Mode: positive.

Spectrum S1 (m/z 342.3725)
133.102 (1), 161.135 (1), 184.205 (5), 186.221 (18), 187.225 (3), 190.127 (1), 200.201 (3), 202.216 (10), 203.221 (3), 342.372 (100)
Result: Ion formula probably C22H48NO+. A better scan would help confirm this. Confidence 0.77. It comes off at 5.9 min.
Assigned peaks: 342.372 = C22H48NO+ (precursor); 202.216 = C12H28NO+; 200.201 = C12H26NO+; 186.221 = C12H28N+; 184.205 = C12H26N+

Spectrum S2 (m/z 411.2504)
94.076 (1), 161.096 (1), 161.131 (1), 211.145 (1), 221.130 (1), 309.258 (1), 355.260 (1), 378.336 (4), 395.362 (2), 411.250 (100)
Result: The ion is C24H36NaO4+. A better scan would help confirm this. It comes off at 5.8 min.

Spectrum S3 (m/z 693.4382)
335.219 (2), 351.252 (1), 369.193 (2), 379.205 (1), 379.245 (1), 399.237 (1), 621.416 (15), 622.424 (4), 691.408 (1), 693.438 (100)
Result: Ion formula probably C33H66NaO13+. This ion alone may not settle the call. Confidence 0.72. It comes off at 5.9 min.
Assigned peaks: 693.438 = C33H66NaO13+ (precursor); 351.252 = C21H35O4+

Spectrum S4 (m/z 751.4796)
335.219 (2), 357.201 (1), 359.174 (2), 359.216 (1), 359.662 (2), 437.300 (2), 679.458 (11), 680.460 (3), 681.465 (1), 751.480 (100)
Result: Ion formula probably C36H72NaO14+. This ion alone may not settle the call. Confidence 0.78. It comes off at 6.2 min.

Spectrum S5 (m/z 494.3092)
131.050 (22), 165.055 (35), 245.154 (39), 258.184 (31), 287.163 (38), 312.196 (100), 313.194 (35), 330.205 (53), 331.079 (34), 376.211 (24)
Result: Ion formula probably C27H44NO7+. A better scan would help confirm this. It comes off at 4.6 min.

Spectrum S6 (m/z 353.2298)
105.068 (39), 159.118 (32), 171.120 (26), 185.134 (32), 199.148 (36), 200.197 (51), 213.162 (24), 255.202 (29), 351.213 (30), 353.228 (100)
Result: No confident formula. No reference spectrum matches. It comes off at 4.7 min.

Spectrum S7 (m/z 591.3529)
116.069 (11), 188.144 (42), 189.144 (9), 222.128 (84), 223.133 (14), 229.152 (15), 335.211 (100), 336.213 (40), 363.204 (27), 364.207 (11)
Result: Ion formula probably C34H47N4O5+. Confidence 0.63. It comes off at 6.3 min.
Assigned peaks: 363.204 = C23H27N2O2+; 335.211 = C22H27N2O+; 222.128 = C16H16N+; 188.144 = C13H18N+

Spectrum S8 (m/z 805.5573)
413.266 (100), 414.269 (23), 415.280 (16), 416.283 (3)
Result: Tentatively CC(CCC(=O)O)C1CCC2C3C(O)CC4CC(OC(=O)CCC(C)C5CCC6C7C(O)CC8CC(O)CCC8(C)C7CC(O)C56C)CCC4(C)C3CCC12C or a related isomer (C48H78O8, [M+Na]+). This ion alone may not settle the call. Confidence 0.51. It comes off at 6.1 min.
Assigned peaks: 415.280 = C24H40NaO4+

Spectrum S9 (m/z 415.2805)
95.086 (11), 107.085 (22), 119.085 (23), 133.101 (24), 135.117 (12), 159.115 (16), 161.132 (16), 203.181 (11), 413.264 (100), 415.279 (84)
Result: C24H40NaO4+; most likely C24H40O4 as [M+Na]+. No structure assigned. Class: Steroids and steroid derivatives. Confidence 0.97. It comes off at 6.2 min.
Structure candidates for C24H40O4 [M+Na]+, most likely first: 9% CC(CC(=O)O)C1CCC2C3C(CCC12C)C1(C)CCC(O)CC1CC3(C)O; 7% Deoxycholic acid, CC(CCC(=O)O)C1CCC2C3CCC4CC(O)CCC4(C)C3CC(O)C12C; 5% CC(CCC(=O)O)C1CCC2C3CCC4CC(O)CCC4(C)C3C(O)CC12C; 5% Isodeoxycholic acid, CC(CCC(=O)O)C1CCC2C3C(O)CC4CCCCC4(C)C3CC(O)C12C; 3% CC(=O)C1C(C(CO)CO)CC2C3CCC4CC(O)CCC4(C)C3CCC21C; 71% other
Assigned peaks: 415.279 = C24H40NaO4+ (precursor); 161.132 = C12H17+; 135.117 = C10H15+; 133.101 = C10H13+; 119.085 = C9H11+; 107.085 = C8H11+; 95.086 = C7H11+

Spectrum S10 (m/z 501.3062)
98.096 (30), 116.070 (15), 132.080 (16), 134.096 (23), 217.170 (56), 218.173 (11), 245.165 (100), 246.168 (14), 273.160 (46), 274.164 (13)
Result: Low-mass fragments fit 134.096 C9H12N+, 132.080 C9H10N+, 116.070 C5H10NO2+, 98.096 C6H12N+. Formula candidates: C27H41N4O5+ (94% of fragment height). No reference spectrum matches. It comes off at 4.4 min.

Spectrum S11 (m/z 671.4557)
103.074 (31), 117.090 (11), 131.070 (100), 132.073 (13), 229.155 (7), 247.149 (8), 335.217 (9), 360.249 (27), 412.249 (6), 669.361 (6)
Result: Ion formula probably C33H67O13+. A better scan would help confirm this. Confidence 0.77. It comes off at 5.9 min.
Structure candidates for C33H66O13 [M+H]+, most likely first: 29% CC(O)COC(C)COC(C)COC(C)COC(C)COC(C)COC(C)COC(C)COC(C)COC(C)COCCC(=O)O; 71% other
Assigned peaks: 131.070 = C6H11O3+; 103.074 = C5H11O2+

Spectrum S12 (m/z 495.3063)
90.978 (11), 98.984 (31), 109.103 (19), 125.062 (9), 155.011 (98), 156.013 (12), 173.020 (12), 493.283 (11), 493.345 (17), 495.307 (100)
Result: A weak lead: LPG O-18:2, C24H47O8P, [M+H]+. Confidence 0.56. It comes off at 7.1 min.
Assigned peaks: 495.307 = C24H48O8P+ (precursor); 173.020 = C3H10O6P+; 155.011 = C3H8O5P+; 98.984 = H4O4P+

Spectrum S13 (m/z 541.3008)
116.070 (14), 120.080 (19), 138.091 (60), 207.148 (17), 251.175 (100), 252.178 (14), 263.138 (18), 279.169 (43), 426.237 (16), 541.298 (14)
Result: C29H41N4O6+; most likely C29H40N4O6 as [M+H]+. No structure assigned. Confidence 0.72. It comes off at 5.0 min.
Assigned peaks: 541.298 = C29H41N4O6+ (precursor); 426.237 = C24H32N3O4+; 279.169 = C15H23N2O3+; 263.138 = C14H19N2O3+; 251.175 = C14H23N2O2+; 207.148 = C12H19N2O+; 138.091 = C8H12NO+; 120.080 = C8H10N+; 116.070 = C5H10NO2+

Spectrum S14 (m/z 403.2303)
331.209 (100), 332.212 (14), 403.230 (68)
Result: C18H36NaO8+; most likely C18H36O8 as [M+Na]+. No structure assigned. Confidence 0.85. It comes off at 4.3 min.
Structure candidates for C18H36O8 [M+Na]+, most likely first: 30% CC(O)COC(C)COC(C)COC(C)COC(C)COCCC(=O)O; 12% CCC(C)COCCOCCOCCOCCOCCOCCC(=O)O; 3% CC(O)COC(C)COC(C)COC(C)COC(C)COC(C)C(=O)O (in silico); 55% other

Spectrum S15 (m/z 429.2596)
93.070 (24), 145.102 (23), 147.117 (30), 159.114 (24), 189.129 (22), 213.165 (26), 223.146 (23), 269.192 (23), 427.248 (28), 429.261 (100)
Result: Ion formula probably C24H38NaO5+. It comes off at 5.1 min.

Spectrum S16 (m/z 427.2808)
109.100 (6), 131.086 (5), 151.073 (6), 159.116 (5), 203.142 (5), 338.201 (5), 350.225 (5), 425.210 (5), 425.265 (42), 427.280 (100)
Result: Ion formula probably C25H40NaO4+. It comes off at 6.9 min.

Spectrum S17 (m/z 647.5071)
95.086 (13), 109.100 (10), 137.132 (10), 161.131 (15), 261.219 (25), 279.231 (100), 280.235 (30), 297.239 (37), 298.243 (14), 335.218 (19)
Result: Ion formula probably C36H71O9+. A better scan would help confirm this. Confidence 0.76. It comes off at 6.1 min.
Structure candidates for C36H70O9 [M+H]+, most likely first: 11% O=C(O)CCCCCCCC(O)C(O)CCCCCCCCOC(=O)CCCCCCCC(O)C(O)CCCCCCCCO; 89% other
Assigned peaks: 279.231 = C18H31O2+; 161.131 = C12H17+; 137.132 = C10H17+; 109.100 = C8H13+; 95.086 = C7H11+

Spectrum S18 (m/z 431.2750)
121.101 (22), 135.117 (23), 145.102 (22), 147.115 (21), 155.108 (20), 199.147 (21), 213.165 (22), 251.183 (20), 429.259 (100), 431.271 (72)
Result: Low-mass fragments fit 135.117 C10H15+, 121.101 C9H13+. No confident formula. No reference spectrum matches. It comes off at 5.1 min.

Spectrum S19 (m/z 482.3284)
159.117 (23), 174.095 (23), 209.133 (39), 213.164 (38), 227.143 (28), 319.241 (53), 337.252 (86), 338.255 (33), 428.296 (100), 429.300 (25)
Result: [M+H]+ of C27H47NO4S; best candidate, uncertain: CSCCNC(=O)CCC(C)C1CCC2C3C(O)CC4CC(O)CCC4(C)C3CC(O)C12C. Class: Steroids and steroid derivatives. Confidence 0.51. It comes off at 5.4 min.
Structure candidates for C27H47NO4S [M+H]+, most likely first: 51% CSCCNC(=O)CCC(C)C1CCC2C3C(O)CC4CC(O)CCC4(C)C3CC(O)C12C; 9% CSCCNC(=O)CCC(C)C1CCC2C3C(O)C(O)C4CC(O)CCC4(C)C3CCC12C; 40% other
Assigned peaks: 428.296 = C27H42NOS+ (loss of 3 H2O); 337.252 = C24H33O+; 319.241 = C24H31+; 227.143 = C16H19O+; 213.164 = C16H21+; 209.133 = C16H17+; 174.095 = C8H16NOS+; 159.117 = C12H15+

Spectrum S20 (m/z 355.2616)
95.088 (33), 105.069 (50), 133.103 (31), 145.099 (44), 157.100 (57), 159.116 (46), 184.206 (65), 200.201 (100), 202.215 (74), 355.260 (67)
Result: Low-mass fragments fit 159.116 C12H15+, 157.100 C12H13+, 105.069 C8H9+. No confident formula. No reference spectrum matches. It comes off at 4.6 min.

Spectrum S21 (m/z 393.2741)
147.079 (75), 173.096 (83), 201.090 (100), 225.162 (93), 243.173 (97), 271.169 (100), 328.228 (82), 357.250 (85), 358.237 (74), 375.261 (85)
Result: Ion formula probably C22H37N2O4+. A better scan would help confirm this. It comes off at 4.5 min.

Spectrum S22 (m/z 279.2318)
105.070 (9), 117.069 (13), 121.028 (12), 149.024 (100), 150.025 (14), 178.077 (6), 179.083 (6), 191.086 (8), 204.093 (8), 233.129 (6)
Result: Ion formula probably C18H31O2+. A better scan would help confirm this. Much of the strong signal is not assigned to this ion. It comes off at 7.1 min.

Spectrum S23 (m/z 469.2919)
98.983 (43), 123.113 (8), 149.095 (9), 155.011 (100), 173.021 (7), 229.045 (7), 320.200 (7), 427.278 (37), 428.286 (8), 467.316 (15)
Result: A weak lead: LPG O-16:1, C22H45O8P, [M+H]+. Confidence 0.56. It comes off at 6.9 min.
Assigned peaks: 427.278 = C20H44O7P+ (loss of C2H2O); 173.021 = C3H10O6P+; 155.011 = C3H8O5P+; 149.095 = C10H13O+; 98.983 = H4O4P+

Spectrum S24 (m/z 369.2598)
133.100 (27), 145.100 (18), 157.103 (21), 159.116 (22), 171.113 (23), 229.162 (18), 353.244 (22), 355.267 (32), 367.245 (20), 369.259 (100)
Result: The ion is C19H38NaO5+. This ion alone may not settle the call. It comes off at 5.4 min.

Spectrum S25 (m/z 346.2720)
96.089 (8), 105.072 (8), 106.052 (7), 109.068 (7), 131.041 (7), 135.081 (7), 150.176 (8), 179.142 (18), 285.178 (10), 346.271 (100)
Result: Ion formula probably C20H37NNaO2+. A better scan would help confirm this. It comes off at 7.2 min.

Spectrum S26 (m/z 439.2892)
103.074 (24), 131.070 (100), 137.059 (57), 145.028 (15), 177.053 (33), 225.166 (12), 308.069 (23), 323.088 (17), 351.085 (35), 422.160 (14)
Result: C21H43O9+; most likely C21H42O9 as [M+H]+. No structure assigned. This ion alone may not settle the call. Confidence 0.72. It comes off at 4.7 min.
Assigned peaks: 177.053 = C10H9O3+; 145.028 = C9H5O2+; 137.059 = C8H9O2+; 131.070 = C6H11O3+

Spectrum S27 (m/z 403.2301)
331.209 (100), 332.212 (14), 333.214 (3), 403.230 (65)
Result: C18H36NaO8+; most likely C18H36O8 as [M+Na]+. No structure assigned. Confidence 0.85. It comes off at 4.3 min.
Structure candidates for C18H36O8 [M+Na]+, most likely first: 30% CC(O)COC(C)COC(C)COC(C)COC(C)COCCC(=O)O; 12% CCC(C)COCCOCCOCCOCCOCCOCCC(=O)O; 3% CC(O)COC(C)COC(C)COC(C)COC(C)COC(C)C(=O)O (in silico); 55% other

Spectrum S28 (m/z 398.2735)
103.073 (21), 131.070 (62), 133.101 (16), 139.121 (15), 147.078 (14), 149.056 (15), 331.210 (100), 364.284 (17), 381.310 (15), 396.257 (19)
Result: C18H40NO8+; most likely C18H36O8 as [M+NH4]+. No structure assigned. This ion alone may not settle the call. Confidence 0.79. It comes off at 4.3 min.
Assigned peaks: 331.210 = C17H31O6+ (loss of CH9NO2); 133.101 = C10H13+; 131.070 = C6H11O3+

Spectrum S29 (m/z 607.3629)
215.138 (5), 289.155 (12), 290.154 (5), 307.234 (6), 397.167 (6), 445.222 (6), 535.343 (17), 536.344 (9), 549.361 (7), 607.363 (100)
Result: No confident formula. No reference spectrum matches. It comes off at 5.1 min.

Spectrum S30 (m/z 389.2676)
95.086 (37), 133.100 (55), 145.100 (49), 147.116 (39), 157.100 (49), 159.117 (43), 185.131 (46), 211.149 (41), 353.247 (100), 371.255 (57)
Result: The ion is C24H37O4+. It comes off at 4.5 min.

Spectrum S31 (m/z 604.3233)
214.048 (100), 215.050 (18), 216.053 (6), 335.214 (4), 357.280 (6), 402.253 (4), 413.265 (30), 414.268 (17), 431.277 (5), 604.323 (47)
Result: Ion formula probably C34H47NNaO7+. Confidence 0.64. It comes off at 6.2 min.
Structure candidates for C34H47NO7 [M+Na]+, most likely first: 23% CC(CCC(=O)O)C1CCC2C3C(O)CC4CC(OC(=O)CC5C(=O)Nc6ccccc65)CCC4(C)C3CC(O)C12C (in silico); 77% other
Assigned peaks: 604.323 = C34H47NNaO7+ (precursor); 413.265 = C24H38NaO4+; 214.048 = C10H9NNaO3+

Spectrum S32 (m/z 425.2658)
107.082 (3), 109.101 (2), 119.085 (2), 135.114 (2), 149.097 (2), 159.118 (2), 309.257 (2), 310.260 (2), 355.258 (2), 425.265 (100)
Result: Ion formula probably C25H38NaO4+. A better scan would help confirm this. It comes off at 6.8 min.

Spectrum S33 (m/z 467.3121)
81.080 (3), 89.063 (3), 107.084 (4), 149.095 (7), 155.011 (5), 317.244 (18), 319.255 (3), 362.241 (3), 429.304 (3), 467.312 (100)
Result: No confident formula. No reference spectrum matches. It comes off at 7.2 min.

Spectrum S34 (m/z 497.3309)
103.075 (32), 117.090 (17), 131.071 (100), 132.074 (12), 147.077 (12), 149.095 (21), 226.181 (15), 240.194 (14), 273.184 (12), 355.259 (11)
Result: Ion formula probably C24H49O10+. Confidence 0.55. It comes off at 5.0 min.
Assigned peaks: 273.184 = C18H25O2+; 149.095 = C10H13O+; 131.071 = C6H11O3+; 117.090 = C6H13O2+; 103.075 = C5H11O2+

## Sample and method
Species: Mus musculus
Mass spectrometer: maXis
This injection: method: C18 reverse phase, positive ESI LC-MS/MS; treatment stage: Treatment; material: feces; treatment: GOS in drinking water; time: day of treatment: d7
Keywords: Metabolomics
